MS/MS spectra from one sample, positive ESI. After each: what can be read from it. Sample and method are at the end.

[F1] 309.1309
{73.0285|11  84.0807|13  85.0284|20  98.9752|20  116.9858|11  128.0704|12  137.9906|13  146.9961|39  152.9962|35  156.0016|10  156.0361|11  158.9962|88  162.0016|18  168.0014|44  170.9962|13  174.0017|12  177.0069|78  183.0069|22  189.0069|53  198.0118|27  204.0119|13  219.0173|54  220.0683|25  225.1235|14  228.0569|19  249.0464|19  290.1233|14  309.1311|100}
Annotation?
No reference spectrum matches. No confident formula. Small ions: 128.0704 C6H10NO2+, 85.0284 C4H5O2+, 84.0807 C5H10N+, 73.0285 C3H5O2+. Eluted at 15 s.

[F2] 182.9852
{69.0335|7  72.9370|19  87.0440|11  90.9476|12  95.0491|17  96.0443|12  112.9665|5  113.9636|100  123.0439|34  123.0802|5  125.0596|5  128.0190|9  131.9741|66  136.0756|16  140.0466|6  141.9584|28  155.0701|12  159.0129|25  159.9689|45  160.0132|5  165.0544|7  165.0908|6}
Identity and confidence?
Reads as iron adduct ion (FeC5H7N2O2+). Confidence 0.88. Eluted at 21 s.

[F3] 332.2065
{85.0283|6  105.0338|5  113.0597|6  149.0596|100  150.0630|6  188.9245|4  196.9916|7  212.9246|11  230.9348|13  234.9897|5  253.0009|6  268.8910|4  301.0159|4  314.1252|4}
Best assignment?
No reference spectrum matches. Ranked ion formulas (unconfirmed): C16H30NO6+, score 0.18. Small ions: 113.0597 C6H9O2+, 85.0283 C4H5O2+. Eluted at 23 s.

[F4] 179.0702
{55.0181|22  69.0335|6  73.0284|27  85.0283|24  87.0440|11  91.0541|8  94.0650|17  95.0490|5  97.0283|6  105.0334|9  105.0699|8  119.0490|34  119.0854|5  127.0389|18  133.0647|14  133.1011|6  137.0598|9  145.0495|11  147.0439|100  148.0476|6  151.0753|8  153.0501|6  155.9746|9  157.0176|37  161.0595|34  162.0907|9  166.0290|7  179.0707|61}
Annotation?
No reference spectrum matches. No confident formula. Losses from the precursor: H2O to 161.0595, CH4O to 147.0439, CH2O2 to 133.0647, C2H4O2 to 119.0490. Small ions: 151.0753 C9H11O2+, 137.0598 C8H9O2+, 127.0389 C6H7O3+, 105.0699 C8H9+, 87.0440 C4H7O2+, 85.0283 C4H5O2+, 73.0284 C3H5O2+, 55.0181 C3H3O+. Eluted at 23 s.

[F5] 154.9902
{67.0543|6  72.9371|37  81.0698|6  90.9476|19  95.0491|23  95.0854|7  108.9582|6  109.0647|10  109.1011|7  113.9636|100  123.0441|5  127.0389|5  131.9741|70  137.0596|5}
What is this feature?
Reads as iron adduct ion (FeC4H7N2O+). Confidence 0.89. Eluted at 24 s.

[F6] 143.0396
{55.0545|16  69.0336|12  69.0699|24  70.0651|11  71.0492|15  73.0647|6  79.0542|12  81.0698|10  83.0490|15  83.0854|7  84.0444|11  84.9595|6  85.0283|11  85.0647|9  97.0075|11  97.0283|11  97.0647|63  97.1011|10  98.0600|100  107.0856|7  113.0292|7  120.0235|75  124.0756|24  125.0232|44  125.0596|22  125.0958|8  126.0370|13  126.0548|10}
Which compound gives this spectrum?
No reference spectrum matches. No confident formula. Small ions: 98.0600 C5H8NO+, 97.0647 C6H9O+, 84.0444 C4H6NO+, 83.0490 C5H7O+, 79.0542 C6H7+, 71.0492 C4H7O+, 69.0699 C5H9+, 69.0336 C4H5O+. Eluted at 27 s.

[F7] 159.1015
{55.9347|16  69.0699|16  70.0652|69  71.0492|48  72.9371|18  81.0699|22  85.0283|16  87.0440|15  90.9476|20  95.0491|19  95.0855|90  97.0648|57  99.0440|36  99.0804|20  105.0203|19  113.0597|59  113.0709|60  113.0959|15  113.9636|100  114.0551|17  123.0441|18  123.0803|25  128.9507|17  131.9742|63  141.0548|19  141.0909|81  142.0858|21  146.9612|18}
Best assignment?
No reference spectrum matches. No confident formula. Losses from the precursor: H2O to 141.0909, C2H6O to 113.0597, C2H4O2 to 99.0804, CH2O2 + H2O to 95.0855. Small ions: 141.0909 C8H13O2+, 113.0709 C5H9N2O+, 113.0597 C6H9O2+, 99.0440 C5H7O2+, 97.0648 C6H9O+, 95.0855 C7H11+, 81.0699 C6H9+, 71.0492 C4H7O+. Eluted at 28 s.

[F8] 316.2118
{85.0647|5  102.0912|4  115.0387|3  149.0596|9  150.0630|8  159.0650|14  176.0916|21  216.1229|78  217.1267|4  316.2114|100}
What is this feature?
Tentatively COC(=O)CCC(=O)OCCN1C(C)(C)CC(O)CC1(C)C (C16H29NO5, [M+H]+). Confidence 0.64. Eluted at 29 s.
Possible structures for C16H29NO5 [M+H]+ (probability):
COC(=O)CCC(=O)OCCN1C(C)(C)CC(O)CC1(C)C (64%)
C=C(CC(=O)OC)OOCCN1C(C)(C)CC(O)CC1(C)C (6%)
COC(=O)CCC(=O)OCCN1C(C)(C)CCC(O)C1(C)C (3%)
none of these (27%)

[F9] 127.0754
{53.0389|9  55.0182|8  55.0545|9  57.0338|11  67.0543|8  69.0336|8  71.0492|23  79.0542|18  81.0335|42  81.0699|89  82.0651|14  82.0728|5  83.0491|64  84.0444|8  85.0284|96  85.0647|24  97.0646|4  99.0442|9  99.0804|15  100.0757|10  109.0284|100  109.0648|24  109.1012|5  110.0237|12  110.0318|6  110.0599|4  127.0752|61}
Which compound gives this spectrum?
Ion C7H11O2+, likely [M+H]+ of C7H10O2; structure open. Confidence 0.80. Eluted at 30 s.

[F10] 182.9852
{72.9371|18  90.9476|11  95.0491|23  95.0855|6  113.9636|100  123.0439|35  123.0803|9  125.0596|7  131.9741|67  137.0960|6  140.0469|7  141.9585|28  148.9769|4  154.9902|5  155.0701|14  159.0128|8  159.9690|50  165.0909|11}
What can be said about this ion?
Reads as iron adduct ion (FeC5H7N2O2+). Confidence 0.88. Eluted at 32 s.

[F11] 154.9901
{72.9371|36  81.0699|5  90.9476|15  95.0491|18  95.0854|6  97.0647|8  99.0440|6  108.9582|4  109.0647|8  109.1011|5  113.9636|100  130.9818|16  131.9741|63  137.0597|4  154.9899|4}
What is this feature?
Reads as iron adduct ion (FeC4H7N2O+). Confidence 0.89. Eluted at 34 s.

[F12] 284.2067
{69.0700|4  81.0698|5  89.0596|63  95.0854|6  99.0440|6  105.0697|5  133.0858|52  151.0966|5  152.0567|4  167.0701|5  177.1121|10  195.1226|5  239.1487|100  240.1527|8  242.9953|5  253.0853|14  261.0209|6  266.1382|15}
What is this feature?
Tentatively 3,6,9,12,15-Pentaoxaheptadecan-1-ol, CCOCCOCCOCCOCCOCCO (C12H26O6, [M+NH4]+). Class: Organooxygen compounds. Confidence 0.51. Eluted at 37 s.
Possible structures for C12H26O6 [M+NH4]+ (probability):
3,6,9,12,15-Pentaoxaheptadecan-1-ol, CCOCCOCCOCCOCCOCCO (51%)
none of these (49%)

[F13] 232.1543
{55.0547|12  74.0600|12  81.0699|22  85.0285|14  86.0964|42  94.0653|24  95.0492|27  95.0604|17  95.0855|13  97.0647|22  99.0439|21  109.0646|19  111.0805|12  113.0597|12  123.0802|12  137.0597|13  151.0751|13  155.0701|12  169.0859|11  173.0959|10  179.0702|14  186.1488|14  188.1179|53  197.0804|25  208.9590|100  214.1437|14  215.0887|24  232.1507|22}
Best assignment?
Composition C11H22NO4+; not identified further. A better scan would help confirm this. Confidence 0.96. Eluted at 37 s.

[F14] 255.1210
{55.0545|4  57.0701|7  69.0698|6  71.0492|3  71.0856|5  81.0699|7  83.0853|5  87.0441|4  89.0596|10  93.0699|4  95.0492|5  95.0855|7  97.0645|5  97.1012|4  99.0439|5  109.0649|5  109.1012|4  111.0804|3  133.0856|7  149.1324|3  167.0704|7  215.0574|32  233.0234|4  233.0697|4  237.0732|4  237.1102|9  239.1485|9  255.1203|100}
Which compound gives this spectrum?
Tentative composition C11H20NaO5+. Confidence 0.77. Eluted at 39 s.

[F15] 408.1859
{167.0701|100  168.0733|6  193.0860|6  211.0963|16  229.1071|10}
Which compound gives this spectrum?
Tentatively COc1cc(CC(O)CO)cc(OC)c1OC1OC(CO)C(O)C(O)C1O or a related isomer (C17H26O10, [M+NH4]+). Confidence 0.53. Eluted at 41 s.
Possible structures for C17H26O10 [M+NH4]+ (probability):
COc1cc(CC(O)CO)cc(OC)c1OC1OC(CO)C(O)C(O)C1O (53%)
Todatriol glucoside, COc1cc(CC(O)COC2OC(CO)C(O)C(O)C2O)cc(O)c1OC (10%)
COc1cc(CC(O)COC2OC(CO)C(O)C(O)C2O)cc(OC)c1O (6%)
none of these (31%)

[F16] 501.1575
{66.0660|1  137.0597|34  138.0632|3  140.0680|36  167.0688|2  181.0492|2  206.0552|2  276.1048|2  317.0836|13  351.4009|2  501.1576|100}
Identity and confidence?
Composition C20H30NaO13+; not identified further. Confidence 0.99. Eluted at 42 s.

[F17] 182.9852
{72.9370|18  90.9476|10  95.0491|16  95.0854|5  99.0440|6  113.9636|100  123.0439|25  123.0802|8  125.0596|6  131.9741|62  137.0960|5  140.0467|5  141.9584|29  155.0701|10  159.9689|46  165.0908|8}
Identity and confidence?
Reads as iron adduct ion (FeC5H7N2O2+). A better scan would help confirm this. Confidence 0.86. Eluted at 42 s.

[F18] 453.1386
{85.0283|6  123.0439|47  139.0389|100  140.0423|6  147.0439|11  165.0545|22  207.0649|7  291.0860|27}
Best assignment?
Tentatively Catechin 7-O-glucopyranoside, OCC1OC(Oc2cc(O)c3c(c2)OC(c2ccc(O)c(O)c2)C(O)C3)C(O)C(O)C1O or a related isomer (C21H24O11, [M+H]+). Class: Flavonoids. Confidence 0.50. Eluted at 43 s.
Possible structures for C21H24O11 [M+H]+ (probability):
Catechin 7-O-glucopyranoside, OCC1OC(Oc2cc(O)c3c(c2)OC(c2ccc(O)c(O)c2)C(O)C3)C(O)C(O)C1O (50%)
Catechin-5-O-glucoside, OCC1OC(Oc2cc(O)cc3c2CC(O)C(c2ccc(O)c(O)c2)O3)C(O)C(O)C1O (17%)
Catechin 4'-O-glucopyranoside, OCC1OC(Oc2ccc(C3Oc4cc(O)cc(O)c4CC3O)cc2O)C(O)C(O)C1O (7%)
Catechin 3'-glucoside, OCC1OC(Oc2cc(C3Oc4cc(O)cc(O)c4CC3O)ccc2O)C(O)C(O)C1O (5%)
none of these (21%)

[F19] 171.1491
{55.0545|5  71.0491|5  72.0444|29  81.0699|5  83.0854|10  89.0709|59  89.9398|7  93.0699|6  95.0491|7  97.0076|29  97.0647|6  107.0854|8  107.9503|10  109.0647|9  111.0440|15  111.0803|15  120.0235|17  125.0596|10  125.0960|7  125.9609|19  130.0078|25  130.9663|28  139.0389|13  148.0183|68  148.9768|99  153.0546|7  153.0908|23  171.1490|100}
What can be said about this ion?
Composition C9H19N2O+; not identified further. A better scan would help confirm this. Some main peaks are unassigned, so the spectrum may be mixed. Eluted at 44 s.

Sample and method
Source given for the study: built environment
Instrument: Q Exactive
Extract: 50% ethanol
Method: C18 positive ESI Q Exactive Plus
Title: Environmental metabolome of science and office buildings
Tags: built environment
